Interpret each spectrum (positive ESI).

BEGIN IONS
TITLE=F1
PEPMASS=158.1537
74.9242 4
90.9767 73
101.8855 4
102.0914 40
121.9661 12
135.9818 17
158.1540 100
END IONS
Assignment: Likely formula C9H19NO ([M+H]+, ion C9H20NO+). Retention 16.5 min.

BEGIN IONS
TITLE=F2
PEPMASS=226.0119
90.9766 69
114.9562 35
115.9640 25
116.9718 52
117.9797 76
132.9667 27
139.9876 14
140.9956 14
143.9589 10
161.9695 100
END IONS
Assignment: Reads as inorganic or metal-containing ion. Estimated probability 0.80. Retention 16.9 min.

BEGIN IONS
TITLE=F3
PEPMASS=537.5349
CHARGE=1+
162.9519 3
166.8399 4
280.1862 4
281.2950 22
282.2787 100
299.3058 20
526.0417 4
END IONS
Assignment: [M+H]+ of C34H68N2O2; a weak lead is N-[2-(hexadecanoylamino)ethyl]hexadecanamide, CCCCCCCCCCCCCCCC(=O)NCCNC(=O)CCCCCCCCCCCCCCC or something close to it. Estimated probability 0.51. Retention 16.6 min.
Assigned peaks: 281.2950: C18H37N2+ | 282.2787: C18H36NO+ | 299.3058: C18H39N2O+
Ranked candidates for C34H68N2O2 [M+H]+: N-[2-(hexadecanoylamino)ethyl]hexadecanamide, CCCCCCCCCCCCCCCC(=O)NCCNC(=O)CCCCCCCCCCCCCCC, p=0.42 | 2-hexyl-N-[2-(2-hexyldecanoylamino)ethyl]decanamide, CCCCCCCCC(CCCCCC)C(=O)NCCNC(=O)C(CCCCCC)CCCCCCCC, p=0.04 | none of these, p=0.54

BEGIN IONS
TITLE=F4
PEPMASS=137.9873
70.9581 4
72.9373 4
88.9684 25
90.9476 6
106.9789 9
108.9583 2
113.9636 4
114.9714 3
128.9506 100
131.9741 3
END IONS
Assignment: Reads as inorganic or metal-containing ion. Estimated probability 0.80. Retention 16.9 min.

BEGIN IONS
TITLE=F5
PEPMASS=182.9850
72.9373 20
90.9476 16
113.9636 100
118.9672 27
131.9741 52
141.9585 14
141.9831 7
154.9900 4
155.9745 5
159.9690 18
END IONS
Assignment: Reads as inorganic or metal-containing ion. Estimated probability 0.80. Retention 16.9 min.

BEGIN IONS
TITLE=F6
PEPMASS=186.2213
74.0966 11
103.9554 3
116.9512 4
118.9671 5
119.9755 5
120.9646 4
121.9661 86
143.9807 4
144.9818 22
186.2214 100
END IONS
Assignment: Tentative composition C12H28N+. Retention 16.1 min.

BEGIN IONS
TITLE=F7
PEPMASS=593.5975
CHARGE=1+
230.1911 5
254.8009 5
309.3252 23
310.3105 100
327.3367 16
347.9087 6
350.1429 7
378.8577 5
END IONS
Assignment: Likely CCCCCCCCCCCCCCCCCC(=O)NCCNC(=O)CCCCCCCCCCCCCCCCC or a close isomer (C38H76N2O2, [M+H]+). Estimated probability 0.74. Retention 16.7 min.
Assigned peaks: 230.1911: C16H24N+ | 310.3105: C20H40NO+ | 327.3367: C20H43N2O+
Ranked candidates for C38H76N2O2 [M+H]+: CCCCCCCCCCCCCCCCCC(=O)NCCNC(=O)CCCCCCCCCCCCCCCCC, p=0.74 | none of these, p=0.26

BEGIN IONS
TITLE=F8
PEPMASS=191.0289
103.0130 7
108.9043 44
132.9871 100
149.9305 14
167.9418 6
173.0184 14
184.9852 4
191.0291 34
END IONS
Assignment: Reads as inorganic or metal-containing ion. Estimated probability 0.80. Retention 15.7 min.

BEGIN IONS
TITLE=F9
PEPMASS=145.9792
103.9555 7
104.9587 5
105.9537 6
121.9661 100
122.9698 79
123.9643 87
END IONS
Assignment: Reads as inorganic or metal-containing ion. Estimated probability 0.80. Retention 16.6 min.

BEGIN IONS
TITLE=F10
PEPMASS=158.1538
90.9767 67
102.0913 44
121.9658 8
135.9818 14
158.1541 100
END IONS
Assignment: Likely formula C9H19NO ([M+H]+, ion C9H20NO+). Retention 15.7 min.

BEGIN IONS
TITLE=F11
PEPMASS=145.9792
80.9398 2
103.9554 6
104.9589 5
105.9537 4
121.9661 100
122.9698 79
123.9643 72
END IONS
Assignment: Reads as inorganic or metal-containing ion. Estimated probability 0.80. Retention 15.8 min.

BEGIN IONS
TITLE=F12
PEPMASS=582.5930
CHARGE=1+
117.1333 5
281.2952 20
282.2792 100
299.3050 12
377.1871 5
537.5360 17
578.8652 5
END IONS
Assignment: [M+NH4]+ of C36H72N2O2; a weak lead is N-[2-(hexadecanoylamino)ethyl]octadecanamide, CCCCCCCCCCCCCCCCCC(=O)NCCNC(=O)CCCCCCCCCCCCCCC or something close to it. Estimated probability 0.64. Retention 16.1 min.
Assigned peaks: 281.2952: C18H37N2+ | 282.2792: C18H36NO+ | 299.3050: C18H39N2O+ | 537.5360: C34H69N2O2+ (C2H7N lost)
Ranked candidates for C36H72N2O2 [M+NH4]+: N-[2-(hexadecanoylamino)ethyl]octadecanamide, CCCCCCCCCCCCCCCCCC(=O)NCCNC(=O)CCCCCCCCCCCCCCC, p=0.64 | none of these, p=0.36

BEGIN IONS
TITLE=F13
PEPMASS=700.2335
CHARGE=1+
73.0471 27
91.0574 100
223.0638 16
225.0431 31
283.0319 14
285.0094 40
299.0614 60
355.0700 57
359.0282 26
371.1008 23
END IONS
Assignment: Reads as siloxane background ion. Estimated probability 0.95. Retention 15.5 min.

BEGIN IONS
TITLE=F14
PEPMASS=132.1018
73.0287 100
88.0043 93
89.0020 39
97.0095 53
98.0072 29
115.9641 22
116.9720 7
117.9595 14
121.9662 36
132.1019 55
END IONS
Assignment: The ion is C6H14NO2+. Much of the strong signal is not assigned to this ion. Retention 16.5 min.

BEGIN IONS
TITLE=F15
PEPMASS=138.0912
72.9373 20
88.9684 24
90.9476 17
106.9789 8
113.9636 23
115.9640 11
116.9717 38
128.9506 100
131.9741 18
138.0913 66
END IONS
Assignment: Tentative composition C8H12NO+. Much of the strong signal is not assigned to this ion. Retention 16.9 min.

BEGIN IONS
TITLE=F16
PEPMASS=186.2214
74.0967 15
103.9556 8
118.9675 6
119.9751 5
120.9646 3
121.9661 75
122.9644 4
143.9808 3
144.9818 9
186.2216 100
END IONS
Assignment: Tentative composition C12H28N+. Retention 16.8 min.

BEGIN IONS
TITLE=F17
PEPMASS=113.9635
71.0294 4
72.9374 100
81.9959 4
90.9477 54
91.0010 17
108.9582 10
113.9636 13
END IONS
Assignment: Reads as iron adduct ion (FeC2H4NO+). Estimated probability 0.97. Retention 16.9 min.

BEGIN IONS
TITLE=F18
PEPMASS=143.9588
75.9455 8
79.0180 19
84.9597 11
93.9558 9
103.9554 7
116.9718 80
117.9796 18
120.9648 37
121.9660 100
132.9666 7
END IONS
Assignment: Reads as inorganic or metal-containing ion. Estimated probability 0.80. Retention 16.9 min.

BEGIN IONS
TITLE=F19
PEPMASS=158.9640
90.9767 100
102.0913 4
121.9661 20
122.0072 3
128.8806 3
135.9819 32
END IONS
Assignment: Reads as inorganic or metal-containing ion. Estimated probability 0.80. Retention 16.6 min.

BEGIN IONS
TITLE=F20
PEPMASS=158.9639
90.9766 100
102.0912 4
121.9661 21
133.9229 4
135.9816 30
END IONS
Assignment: Reads as inorganic or metal-containing ion. Estimated probability 0.80. Retention 15.8 min.

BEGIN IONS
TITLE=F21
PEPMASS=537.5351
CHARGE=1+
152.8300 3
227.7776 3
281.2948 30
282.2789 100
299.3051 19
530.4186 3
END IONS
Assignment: [M+H]+ of C34H68N2O2; a weak lead is N-[2-(hexadecanoylamino)ethyl]hexadecanamide, CCCCCCCCCCCCCCCC(=O)NCCNC(=O)CCCCCCCCCCCCCCC or something close to it. Estimated probability 0.51. Retention 15.8 min.
Assigned peaks: 281.2948: C18H37N2+ | 282.2789: C18H36NO+ | 299.3051: C18H39N2O+
Ranked candidates for C34H68N2O2 [M+H]+: N-[2-(hexadecanoylamino)ethyl]hexadecanamide, CCCCCCCCCCCCCCCC(=O)NCCNC(=O)CCCCCCCCCCCCCCC, p=0.42 | 2-hexyl-N-[2-(2-hexyldecanoylamino)ethyl]decanamide, CCCCCCCCC(CCCCCC)C(=O)NCCNC(=O)C(CCCCCC)CCCCCCCC, p=0.04 | none of these, p=0.54

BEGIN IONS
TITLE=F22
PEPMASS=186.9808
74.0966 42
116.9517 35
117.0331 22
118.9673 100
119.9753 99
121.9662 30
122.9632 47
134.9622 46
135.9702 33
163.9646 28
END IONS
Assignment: Reads as inorganic or metal-containing ion. Estimated probability 0.80. Retention 16.8 min.

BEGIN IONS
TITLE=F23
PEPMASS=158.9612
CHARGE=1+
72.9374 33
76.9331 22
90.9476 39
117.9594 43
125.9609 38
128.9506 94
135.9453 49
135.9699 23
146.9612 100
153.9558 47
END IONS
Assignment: Reads as inorganic or metal-containing ion. Estimated probability 0.80. Retention 16.9 min.

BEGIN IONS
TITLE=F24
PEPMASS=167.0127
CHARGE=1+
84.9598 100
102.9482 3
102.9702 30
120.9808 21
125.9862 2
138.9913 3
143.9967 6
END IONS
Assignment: Reads as inorganic or metal-containing ion. Estimated probability 0.80. Retention 17.0 min.

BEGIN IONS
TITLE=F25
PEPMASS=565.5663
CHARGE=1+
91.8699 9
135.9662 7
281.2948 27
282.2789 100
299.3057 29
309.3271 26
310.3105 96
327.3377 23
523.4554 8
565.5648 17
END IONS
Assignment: [M+H]+ of C36H72N2O2; a weak lead is N-[2-(hexadecanoylamino)ethyl]octadecanamide, CCCCCCCCCCCCCCCCCC(=O)NCCNC(=O)CCCCCCCCCCCCCCC or something close to it. Estimated probability 0.52. Retention 16.1 min.
Assigned peaks: 281.2948: C18H37N2+ | 282.2789: C18H36NO+ | 299.3057: C18H39N2O+ | 309.3271: C20H41N2+ | 310.3105: C20H40NO+ | 327.3377: C20H43N2O+ | 565.5648: precursor
Ranked candidates for C36H72N2O2 [M+H]+: N-[2-(hexadecanoylamino)ethyl]octadecanamide, CCCCCCCCCCCCCCCCCC(=O)NCCNC(=O)CCCCCCCCCCCCCCC, p=0.42 | none of these, p=0.58

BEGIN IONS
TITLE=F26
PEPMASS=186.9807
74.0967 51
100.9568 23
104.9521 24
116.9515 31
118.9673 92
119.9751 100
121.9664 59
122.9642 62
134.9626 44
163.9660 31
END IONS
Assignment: Reads as inorganic or metal-containing ion. Estimated probability 0.65. Retention 16.0 min.

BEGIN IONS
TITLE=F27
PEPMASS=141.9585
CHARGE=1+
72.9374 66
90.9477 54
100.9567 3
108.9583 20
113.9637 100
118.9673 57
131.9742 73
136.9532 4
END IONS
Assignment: Reads as inorganic or metal-containing ion. Estimated probability 0.80. Retention 17.0 min.

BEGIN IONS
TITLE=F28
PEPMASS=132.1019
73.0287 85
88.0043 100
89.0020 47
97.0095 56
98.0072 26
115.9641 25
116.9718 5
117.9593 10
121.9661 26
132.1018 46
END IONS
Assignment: The ion is C6H14NO2+. Much of the strong signal is not assigned to this ion. Retention 15.8 min.

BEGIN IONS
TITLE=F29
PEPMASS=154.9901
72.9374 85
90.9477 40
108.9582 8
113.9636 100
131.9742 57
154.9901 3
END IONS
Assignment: Reads as inorganic or metal-containing ion. Estimated probability 0.80. Retention 17.0 min.

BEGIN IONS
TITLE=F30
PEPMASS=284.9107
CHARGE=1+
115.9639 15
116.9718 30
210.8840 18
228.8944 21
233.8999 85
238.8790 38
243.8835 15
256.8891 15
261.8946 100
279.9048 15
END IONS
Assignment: Reads as inorganic or metal-containing ion. Estimated probability 0.80. Retention 16.9 min.

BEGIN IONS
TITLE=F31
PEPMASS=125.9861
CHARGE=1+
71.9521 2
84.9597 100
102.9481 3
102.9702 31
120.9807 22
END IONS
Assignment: Reads as calcium adduct ion (CaC3H4NO2+). Estimated probability 0.65. Retention 16.9 min.

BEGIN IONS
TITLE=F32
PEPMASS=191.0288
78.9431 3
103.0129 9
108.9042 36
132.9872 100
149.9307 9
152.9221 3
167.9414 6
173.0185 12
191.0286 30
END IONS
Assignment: Reads as inorganic or metal-containing ion. Estimated probability 0.80. Retention 16.4 min.

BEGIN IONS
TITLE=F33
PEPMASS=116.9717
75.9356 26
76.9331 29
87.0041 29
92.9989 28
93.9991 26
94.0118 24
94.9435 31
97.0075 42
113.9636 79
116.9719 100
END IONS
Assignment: Unassigned. Retention 16.9 min.

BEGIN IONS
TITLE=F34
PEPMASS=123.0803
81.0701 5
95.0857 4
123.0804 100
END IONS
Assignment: Likely formula C8H10O ([M+H]+, ion C8H11O+). Estimated probability 0.87. Retention 15.4 min.
Assigned peaks: 81.0701: C6H9+ (C2H2O lost) | 95.0857: C7H11+ (CO lost) | 123.0804: precursor
Ranked candidates for C8H10O [M+H]+: 2-Phenylethanol, OCCc1ccccc1, p=0.14 | 3,4-Xylenol, Cc1ccc(O)cc1C, p=0.04 | 2-Methylbenzyl alcohol, Cc1ccccc1CO, p=0.04 | 2,4-dimethylphenol, Cc1ccc(O)c(C)c1, p=0.03 | none of these, p=0.75

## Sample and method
Mass spectrometer: Q Exactive
Preparation in this study: Natural products mixture analysed on a Q Exactive with a 10 cm C18 column.
Study design: A mixture of natural products from the NIH collection was analysed by LC-MS on a Q Exactive.
Material: NIH natural products mixture
Method: Q Exactive, C18 column 10 cm
Project: NIH NP mixture UV
